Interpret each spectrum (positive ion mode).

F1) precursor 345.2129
ion at 86.0965, 100 = C5H12N+
ion at 72.0810, 79 = C4H10N+
ion at 129.1022, 25
ion at 70.0654, 25 = C4H8N+
ion at 84.0809, 24 = C5H10N+
ion at 84.0445, 13 = C4H6NO+
ion at 200.1393, 13 = C9H18N3O2+
ion at 187.1078, 13 = C8H15N2O3+
ion at 201.1234, 12 = C9H17N2O3+
ion at 110.0712, 12 = C5H8N3+
ion at 147.1129, 11 = C6H15N2O2+
ion at 186.1239, 10 = C8H16N3O2+
ion at 169.0970, 10 = C8H13N2O2+
ion at 88.0393, 9 = C3H6NO2+
ion at 214.1187, 9 = C9H16N3O3+
ion at 130.0862, 9 = C6H12NO2+
ion at 183.1131, 8 = C9H15N2O2+
ion at 228.1336, 8 = C10H18N3O3+
C15H29N4O5+; most likely C15H28N4O5 as [M+H]+. No structure assigned. Confidence 0.95. It comes off at 2.1 min.
Structure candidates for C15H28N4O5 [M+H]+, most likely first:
- Val-Asn-Ile, CCC(C)C(NC(=O)C(CC(N)=O)NC(=O)C(N)C(C)C)C(=O)O, p=15%
- something else, p=85%

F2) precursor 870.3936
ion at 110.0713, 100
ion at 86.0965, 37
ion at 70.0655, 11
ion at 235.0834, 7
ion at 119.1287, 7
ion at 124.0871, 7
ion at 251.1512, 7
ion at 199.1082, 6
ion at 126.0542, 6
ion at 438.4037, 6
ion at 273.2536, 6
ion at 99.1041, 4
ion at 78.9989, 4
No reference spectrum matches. Formula: undetermined. Small ions: 124.0871 C6H10N3+, 119.1287 C4H15N4+, 110.0713 C5H8N3+, 86.0965 C5H12N+, 70.0655 C4H8N+. It comes off at 2.1 min.

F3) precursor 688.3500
ion at 86.0965, 100 = C5H12N+
ion at 70.0654, 100 = C4H8N+
ion at 72.0810, 82 = C4H10N+
ion at 129.1024, 58
ion at 84.0810, 52 = C5H10N+
ion at 245.0767, 45 = C9H13N2O6+
ion at 102.0550, 36 = C4H8NO2+
ion at 187.1079, 34 = C8H15N2O3+
ion at 147.1129, 28 = C6H15N2O2+
ion at 229.0822, 28 = C9H13N2O5+
ion at 84.0444, 26 = C4H6NO+
ion at 227.1031, 25
ion at 114.0551, 24 = C5H8NO2+
ion at 101.0711, 20 = C4H9N2O+
ion at 298.1396, 11 = C13H20N3O5+
ion at 159.1133, 11 = C7H15N2O2+
ion at 130.0866, 10 = C6H12NO2+
ion at 201.1236, 10 = C9H17N2O3+
Best ion formula, uncertain: C29H50N7O12+. Confidence 0.62. It comes off at 2.1 min.

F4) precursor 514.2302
ion at 514.2297, 100 = precursor
ion at 70.0654, 98 = C4H8N+
ion at 86.0965, 62 = C5H12N+
ion at 72.0811, 59 = C4H10N+
ion at 226.0803, 28 = C7H13N3NaO4+
ion at 270.1059, 28
ion at 401.1453, 26 = C14H26N4NaO6S+
ion at 84.0809, 26 = C5H10N+
ion at 185.1644, 25 = C10H21N2O+
ion at 110.0713, 24 = C5H8N3+
ion at 252.0945, 22
ion at 156.0772, 19 = C6H10N3O2+
ion at 129.1021, 19
ion at 383.1895, 17 = C15H28N4NaO6+
ion at 171.1487, 14 = C9H19N2O+
ion at 187.1074, 14 = C8H15N2O3+
ion at 84.0445, 14 = C4H6NO+
ion at 470.2044, 13 = C18H33N5NaO6S+
C20H37N5NaO7S+; most likely C20H37N5O7S as [M+Na]+. No structure assigned. Another ion of the same compound would help confirm this. Confidence 0.71. It comes off at 2.1 min.

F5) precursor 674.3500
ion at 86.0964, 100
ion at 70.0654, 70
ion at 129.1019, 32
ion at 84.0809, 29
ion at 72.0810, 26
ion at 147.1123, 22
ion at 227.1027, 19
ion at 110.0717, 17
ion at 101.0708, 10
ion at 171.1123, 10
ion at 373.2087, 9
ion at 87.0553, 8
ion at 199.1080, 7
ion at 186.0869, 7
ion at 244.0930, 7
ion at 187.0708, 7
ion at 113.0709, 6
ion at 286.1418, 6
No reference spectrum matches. Formula: undetermined. Small ions: 147.1123 C6H15N2O2+, 113.0709 C5H9N2O+, 101.0708 C4H9N2O+, 87.0553 C3H7N2O+, 86.0964 C5H12N+, 84.0809 C5H10N+, 72.0810 C4H10N+, 70.0654 C4H8N+. It comes off at 2.1 min.

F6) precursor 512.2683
ion at 110.0713, 100 = C5H8N3+
ion at 512.2696, 83 = precursor
ion at 86.0965, 74 = C5H12N+
ion at 70.0654, 67 = C4H8N+
ion at 84.0809, 29 = C5H10N+
ion at 72.0810, 24 = C4H10N+
ion at 136.0758, 23 = C8H10NO+
ion at 267.1094, 20
ion at 84.0444, 19 = C4H6NO+
ion at 129.1024, 19
ion at 156.0767, 17 = C6H10N3O2+
ion at 256.0880, 15
ion at 120.0808, 14 = C8H10N+
ion at 369.1753, 13 = C14H26N4NaO6+
ion at 138.0545, 13 = C7H8NO2+
ion at 413.2011, 12 = C16H30N4NaO7+
ion at 249.0986, 12 = C11H13N4O3+
ion at 300.1158, 12
Best ion formula, uncertain: C21H39N5NaO8+. Confidence 0.69. It comes off at 2.1 min.

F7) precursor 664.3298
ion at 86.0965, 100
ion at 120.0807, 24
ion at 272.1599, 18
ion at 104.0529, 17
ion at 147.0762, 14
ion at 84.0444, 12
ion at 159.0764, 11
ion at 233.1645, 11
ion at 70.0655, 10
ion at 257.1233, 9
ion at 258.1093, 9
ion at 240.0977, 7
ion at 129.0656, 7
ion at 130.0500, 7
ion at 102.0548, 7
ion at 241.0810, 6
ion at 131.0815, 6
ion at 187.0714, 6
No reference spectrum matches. Candidate ion formulas, none certain: C29H50N3O14+ (91% of fragment height). Small ions: 159.0764 C6H11N2O3+, 147.0762 C5H11N2O3+, 131.0815 C5H11N2O2+, 130.0500 C5H8NO3+, 129.0656 C5H9N2O2+, 120.0807 C8H10N+, 102.0548 C4H8NO2+, 86.0965 C5H12N+, 84.0444 C4H6NO+, 70.0655 C4H8N+. It comes off at 2.1 min.

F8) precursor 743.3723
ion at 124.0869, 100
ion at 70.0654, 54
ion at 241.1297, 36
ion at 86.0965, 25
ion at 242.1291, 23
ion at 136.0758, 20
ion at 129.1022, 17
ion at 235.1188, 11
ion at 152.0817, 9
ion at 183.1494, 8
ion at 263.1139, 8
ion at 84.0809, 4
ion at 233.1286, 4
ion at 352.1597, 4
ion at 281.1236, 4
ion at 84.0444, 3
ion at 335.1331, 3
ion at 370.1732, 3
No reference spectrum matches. Formula: undetermined. Small ions: 152.0817 C7H10N3O+, 136.0758 C8H10NO+, 124.0869 C6H10N3+, 86.0965 C5H12N+, 70.0654 C4H8N+. It comes off at 2.1 min.

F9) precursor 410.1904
ion at 201.1232, 100 = C9H17N2O3+
ion at 86.0964, 67 = C5H12N+
ion at 120.0807, 24 = C8H10N+
ion at 136.0756, 20 = C8H10NO+
ion at 182.0810, 17 = C9H12NO3+
ion at 310.1730, 14
ion at 229.1183, 14 = C10H17N2O4+
ion at 165.0546, 12 = C9H9O3+
ion at 183.1127, 12 = C9H15N2O2+
ion at 70.0654, 11 = C4H8N+
ion at 84.0808, 10 = C5H10N+
ion at 129.1021, 9
ion at 110.0712, 9 = C5H8N3+
ion at 141.1020, 8 = C7H13N2O+
ion at 72.0810, 7 = C4H10N+
ion at 156.1020, 7 = C8H14NO2+
ion at 88.0393, 5 = C3H6NO2+
ion at 202.1265, 5
[M+H]+ of C19H27N3O7; a weak lead is Asp-Ile-Tyr, CCC(C)C(NC(=O)C(N)CC(=O)O)C(=O)NC(Cc1ccc(O)cc1)C(=O)O or something close to it. Likely class: Polypeptides. Confidence 0.52. It comes off at 2.1 min.
Structure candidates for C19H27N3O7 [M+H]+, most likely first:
- Asp-Ile-Tyr, CCC(C)C(NC(=O)C(N)CC(=O)O)C(=O)NC(Cc1ccc(O)cc1)C(=O)O, p=32%
- Asp-Leu-Tyr, CC(C)CC(NC(=O)C(N)CC(=O)O)C(=O)NC(Cc1ccc(O)cc1)C(=O)O, p=8%
- something else, p=60%

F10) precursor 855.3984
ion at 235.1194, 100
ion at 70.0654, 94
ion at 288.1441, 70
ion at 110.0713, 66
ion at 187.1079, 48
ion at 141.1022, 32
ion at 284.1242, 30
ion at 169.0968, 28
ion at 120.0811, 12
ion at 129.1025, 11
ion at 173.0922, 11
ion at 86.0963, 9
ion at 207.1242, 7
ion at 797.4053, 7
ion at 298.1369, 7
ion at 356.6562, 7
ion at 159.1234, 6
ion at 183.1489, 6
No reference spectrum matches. Formula: undetermined. Small ions: 173.0922 C7H13N2O3+, 169.0968 C8H13N2O2+, 159.1234 C6H15N4O+, 141.1022 C7H13N2O+, 120.0811 C8H10N+, 110.0713 C5H8N3+, 86.0963 C5H12N+, 70.0654 C4H8N+. It comes off at 2.2 min.

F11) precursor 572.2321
ion at 70.0654, 100 = C4H8N+
ion at 572.2328, 52 = precursor
ion at 457.2066, 40
ion at 215.1391, 35 = C10H19N2O3+
ion at 86.0964, 33 = C5H12N+
ion at 84.0809, 28 = C5H10N+
ion at 129.1021, 26
ion at 72.0810, 26 = C4H10N+
ion at 342.1428, 22 = C16H21N3NaO4+
ion at 216.1428, 21 = C6H19N5NaO2+
ion at 386.1697, 14
ion at 413.1803, 13
ion at 245.0907, 11 = C11H11N5O2+•
ion at 84.0445, 10 = C4H6NO+
ion at 289.1147, 10
ion at 155.0811, 10 = C7H11N2O2+
ion at 229.1548, 10 = C11H21N2O3+
ion at 101.0709, 9 = C4H9N2O+
Best ion formula, uncertain: C25H35N5NaO9+. Confidence 0.66. It comes off at 2.2 min.

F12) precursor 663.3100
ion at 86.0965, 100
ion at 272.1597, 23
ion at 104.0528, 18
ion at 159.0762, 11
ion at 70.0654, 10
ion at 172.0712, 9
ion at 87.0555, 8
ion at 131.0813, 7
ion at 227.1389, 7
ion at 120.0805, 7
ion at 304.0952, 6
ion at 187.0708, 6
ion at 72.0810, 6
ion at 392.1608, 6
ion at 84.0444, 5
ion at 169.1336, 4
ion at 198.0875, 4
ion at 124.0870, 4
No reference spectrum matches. Formula: undetermined. Small ions: 172.0712 C6H10N3O3+, 159.0762 C6H11N2O3+, 131.0813 C5H11N2O2+, 120.0805 C8H10N+, 87.0555 C3H7N2O+, 86.0965 C5H12N+, 84.0444 C4H6NO+, 72.0810 C4H10N+, 70.0654 C4H8N+. It comes off at 2.2 min.

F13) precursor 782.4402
ion at 124.0869, 100 = C6H10N3+
ion at 209.1031, 25 = C9H13N4O2+
ion at 86.0965, 16 = C5H12N+
ion at 451.2296, 13
ion at 394.2086, 11
ion at 70.0653, 11 = C4H8N+
ion at 110.0712, 10 = C5H8N3+
ion at 263.1132, 8
ion at 281.1248, 8
ion at 72.0811, 4
ion at 366.1411, 4
ion at 181.1082, 3
ion at 109.0759, 3
ion at 304.1754, 3
ion at 421.2565, 3
ion at 564.3082, 3
ion at 156.0767, 3
ion at 126.1025, 3
Best ion formula, uncertain: C35H60N9O11+. Confidence 0.77. It comes off at 2.2 min.

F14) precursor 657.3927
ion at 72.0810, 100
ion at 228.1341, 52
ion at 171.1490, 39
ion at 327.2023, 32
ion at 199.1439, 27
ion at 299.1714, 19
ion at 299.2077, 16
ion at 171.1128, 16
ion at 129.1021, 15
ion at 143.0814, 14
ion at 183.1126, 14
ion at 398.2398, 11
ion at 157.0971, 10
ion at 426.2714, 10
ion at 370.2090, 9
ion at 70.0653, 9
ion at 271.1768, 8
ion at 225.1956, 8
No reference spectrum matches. Formula: undetermined. Small ions: 171.1490 C9H19N2O+, 171.1128 C8H15N2O2+, 157.0971 C7H13N2O2+, 143.0814 C6H11N2O2+, 72.0810 C4H10N+, 70.0653 C4H8N+. It comes off at 2.2 min.

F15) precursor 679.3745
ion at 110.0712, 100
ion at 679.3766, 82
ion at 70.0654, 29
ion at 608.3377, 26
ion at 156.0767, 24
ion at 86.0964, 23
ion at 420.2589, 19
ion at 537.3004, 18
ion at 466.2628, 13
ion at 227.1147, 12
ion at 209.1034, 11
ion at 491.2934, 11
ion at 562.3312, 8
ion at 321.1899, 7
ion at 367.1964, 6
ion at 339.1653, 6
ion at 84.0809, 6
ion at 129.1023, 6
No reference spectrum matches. Formula: undetermined. Small ions: 156.0767 C6H10N3O2+, 110.0712 C5H8N3+, 86.0964 C5H12N+, 84.0809 C5H10N+, 70.0654 C4H8N+. It comes off at 2.2 min.

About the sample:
Species: Mus musculus
MS platform: Q Exactive
Material: ileum
Extract: methanol-water (1:1)
Method: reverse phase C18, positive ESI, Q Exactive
Study: ABX 3D Mouse Plates 1-16
Keywords: 3DMouse
Repository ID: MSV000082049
